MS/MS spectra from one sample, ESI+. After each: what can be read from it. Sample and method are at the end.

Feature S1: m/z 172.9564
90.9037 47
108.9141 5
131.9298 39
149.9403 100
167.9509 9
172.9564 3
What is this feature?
Reads as inorganic or metal-containing ion. Estimated probability 0.80. RT = 154 s

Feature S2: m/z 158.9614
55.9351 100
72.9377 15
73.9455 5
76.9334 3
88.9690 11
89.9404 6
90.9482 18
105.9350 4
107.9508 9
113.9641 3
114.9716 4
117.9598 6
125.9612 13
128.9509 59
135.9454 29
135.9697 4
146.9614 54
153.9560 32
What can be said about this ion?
Reads as inorganic or metal-containing ion. Estimated probability 0.80. RT = 141 s

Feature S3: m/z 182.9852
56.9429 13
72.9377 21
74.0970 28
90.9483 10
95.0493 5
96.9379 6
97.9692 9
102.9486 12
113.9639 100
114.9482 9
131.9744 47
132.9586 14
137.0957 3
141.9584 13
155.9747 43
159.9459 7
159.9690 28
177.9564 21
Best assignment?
Reads as inorganic or metal-containing ion. Estimated probability 0.80. RT = 151 s

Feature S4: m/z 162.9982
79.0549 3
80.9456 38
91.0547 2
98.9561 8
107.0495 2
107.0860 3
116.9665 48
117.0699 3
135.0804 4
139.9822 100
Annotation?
Reads as inorganic or metal-containing ion. Estimated probability 0.80. RT = 147 s

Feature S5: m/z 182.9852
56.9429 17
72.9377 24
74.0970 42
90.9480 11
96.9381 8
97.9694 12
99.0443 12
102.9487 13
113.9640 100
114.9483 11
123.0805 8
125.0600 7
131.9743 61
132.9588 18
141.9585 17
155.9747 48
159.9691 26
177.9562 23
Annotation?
Reads as inorganic or metal-containing ion. Estimated probability 0.80. RT = 145 s

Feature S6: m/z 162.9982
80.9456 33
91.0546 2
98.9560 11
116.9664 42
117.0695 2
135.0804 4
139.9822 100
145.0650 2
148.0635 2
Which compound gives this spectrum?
Reads as inorganic or metal-containing ion. Estimated probability 0.80. RT = 141 s

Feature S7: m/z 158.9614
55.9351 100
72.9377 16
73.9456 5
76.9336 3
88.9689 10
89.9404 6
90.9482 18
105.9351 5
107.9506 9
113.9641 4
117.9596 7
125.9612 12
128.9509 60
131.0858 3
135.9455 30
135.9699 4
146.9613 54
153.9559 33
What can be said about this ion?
Reads as inorganic or metal-containing ion. Estimated probability 0.80. RT = 158 s

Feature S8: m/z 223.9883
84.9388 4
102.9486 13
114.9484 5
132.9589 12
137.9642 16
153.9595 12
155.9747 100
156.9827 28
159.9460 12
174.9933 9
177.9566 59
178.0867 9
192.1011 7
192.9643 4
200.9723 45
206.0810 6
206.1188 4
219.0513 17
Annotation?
Reads as inorganic or metal-containing ion. Estimated probability 0.80. RT = 154 s

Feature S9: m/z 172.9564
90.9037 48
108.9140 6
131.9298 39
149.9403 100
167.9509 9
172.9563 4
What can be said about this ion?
Reads as inorganic or metal-containing ion. Estimated probability 0.80. RT = 139 s

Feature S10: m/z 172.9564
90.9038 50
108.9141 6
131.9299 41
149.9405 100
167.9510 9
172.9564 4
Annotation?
Reads as inorganic or metal-containing ion. Estimated probability 0.80. RT = 148 s

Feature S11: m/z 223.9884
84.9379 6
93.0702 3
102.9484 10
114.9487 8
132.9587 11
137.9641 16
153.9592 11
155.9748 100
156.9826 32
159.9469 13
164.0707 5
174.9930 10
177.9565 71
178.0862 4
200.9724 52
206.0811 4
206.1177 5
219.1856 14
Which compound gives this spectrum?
Reads as inorganic or metal-containing ion. Estimated probability 0.80. RT = 160 s

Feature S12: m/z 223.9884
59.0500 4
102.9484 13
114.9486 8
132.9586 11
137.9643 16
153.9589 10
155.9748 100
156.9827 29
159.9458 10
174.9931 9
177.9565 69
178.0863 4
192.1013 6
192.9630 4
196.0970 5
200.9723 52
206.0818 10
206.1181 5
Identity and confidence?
Reads as inorganic or metal-containing ion. Estimated probability 0.80. RT = 148 s

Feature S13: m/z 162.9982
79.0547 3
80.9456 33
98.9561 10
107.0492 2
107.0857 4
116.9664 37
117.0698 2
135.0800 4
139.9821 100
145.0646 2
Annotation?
Reads as inorganic or metal-containing ion. Estimated probability 0.80. RT = 152 s

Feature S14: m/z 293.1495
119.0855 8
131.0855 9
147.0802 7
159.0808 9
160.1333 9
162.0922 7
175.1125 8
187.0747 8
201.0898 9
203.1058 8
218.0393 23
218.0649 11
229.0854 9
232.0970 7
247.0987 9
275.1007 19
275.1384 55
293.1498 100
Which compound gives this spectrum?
Ion formula C15H21N2O4+; adduct and structure open. A better scan would help confirm this. RT = 139 s

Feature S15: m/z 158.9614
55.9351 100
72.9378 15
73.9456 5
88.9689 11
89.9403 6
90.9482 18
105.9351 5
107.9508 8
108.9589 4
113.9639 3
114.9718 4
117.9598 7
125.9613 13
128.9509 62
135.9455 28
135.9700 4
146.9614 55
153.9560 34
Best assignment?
Reads as inorganic or metal-containing ion. Estimated probability 0.80. RT = 164 s

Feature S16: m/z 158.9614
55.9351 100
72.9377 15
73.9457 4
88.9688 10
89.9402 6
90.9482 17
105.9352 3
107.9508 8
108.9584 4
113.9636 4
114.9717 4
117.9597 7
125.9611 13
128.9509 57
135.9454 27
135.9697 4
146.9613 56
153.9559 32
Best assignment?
Reads as inorganic or metal-containing ion. Estimated probability 0.80. RT = 153 s

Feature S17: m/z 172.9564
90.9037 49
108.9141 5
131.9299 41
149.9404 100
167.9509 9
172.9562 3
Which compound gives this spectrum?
Reads as inorganic or metal-containing ion. Estimated probability 0.80. RT = 159 s

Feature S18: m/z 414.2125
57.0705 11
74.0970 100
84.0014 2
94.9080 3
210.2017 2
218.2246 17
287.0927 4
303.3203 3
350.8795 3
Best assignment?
Low-mass fragments fit 74.0970 C4H12N+. Candidate ion formulas, none certain: C20H32NO8+ 0.13. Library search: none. RT = 162 s

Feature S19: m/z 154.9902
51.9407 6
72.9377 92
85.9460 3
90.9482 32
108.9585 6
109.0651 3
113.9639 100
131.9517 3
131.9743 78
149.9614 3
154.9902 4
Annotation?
Reads as inorganic or metal-containing ion. Estimated probability 0.80. RT = 160 s

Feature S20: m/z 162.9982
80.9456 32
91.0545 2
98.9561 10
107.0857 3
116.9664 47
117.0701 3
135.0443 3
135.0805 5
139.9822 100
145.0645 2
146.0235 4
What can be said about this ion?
Reads as inorganic or metal-containing ion. Estimated probability 0.80. RT = 158 s

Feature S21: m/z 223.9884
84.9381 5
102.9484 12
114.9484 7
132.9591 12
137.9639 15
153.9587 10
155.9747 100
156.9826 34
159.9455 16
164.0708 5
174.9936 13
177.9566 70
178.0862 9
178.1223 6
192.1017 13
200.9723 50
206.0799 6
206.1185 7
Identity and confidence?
Reads as inorganic or metal-containing ion. Estimated probability 0.80. RT = 143 s

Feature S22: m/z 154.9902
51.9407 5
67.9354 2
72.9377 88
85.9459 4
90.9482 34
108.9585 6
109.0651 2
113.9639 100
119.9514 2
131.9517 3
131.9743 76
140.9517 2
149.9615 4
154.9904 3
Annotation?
Reads as inorganic or metal-containing ion. Estimated probability 0.80. RT = 154 s

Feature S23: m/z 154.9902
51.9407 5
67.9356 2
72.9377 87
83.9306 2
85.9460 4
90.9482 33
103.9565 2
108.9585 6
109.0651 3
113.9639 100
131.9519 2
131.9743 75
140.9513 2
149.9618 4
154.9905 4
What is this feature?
Reads as inorganic or metal-containing ion. Estimated probability 0.80. RT = 148 s

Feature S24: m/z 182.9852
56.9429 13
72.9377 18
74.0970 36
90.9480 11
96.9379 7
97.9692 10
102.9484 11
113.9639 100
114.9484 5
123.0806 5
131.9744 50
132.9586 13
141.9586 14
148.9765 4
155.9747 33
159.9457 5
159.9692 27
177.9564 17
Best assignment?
Reads as inorganic or metal-containing ion. Estimated probability 0.80. RT = 160 s

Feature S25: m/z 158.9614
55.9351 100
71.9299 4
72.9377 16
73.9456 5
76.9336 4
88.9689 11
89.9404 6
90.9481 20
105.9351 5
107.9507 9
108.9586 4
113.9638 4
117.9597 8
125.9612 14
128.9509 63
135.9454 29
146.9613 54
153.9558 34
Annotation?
Reads as inorganic or metal-containing ion. Estimated probability 0.80. RT = 147 s

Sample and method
Source given for the study: environmental samples
MS platform: Q Exactive
Preparation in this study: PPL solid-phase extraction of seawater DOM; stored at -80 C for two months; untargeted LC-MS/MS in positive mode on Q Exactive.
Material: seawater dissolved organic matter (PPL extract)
Setting: shipboard incubation experiment
Method: LC-MS/MS positive mode, Q Exactive
Study: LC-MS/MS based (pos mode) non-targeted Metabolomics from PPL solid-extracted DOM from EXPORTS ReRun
Keywords: dom, EXPORTS, Marine Metabolomics
Accession: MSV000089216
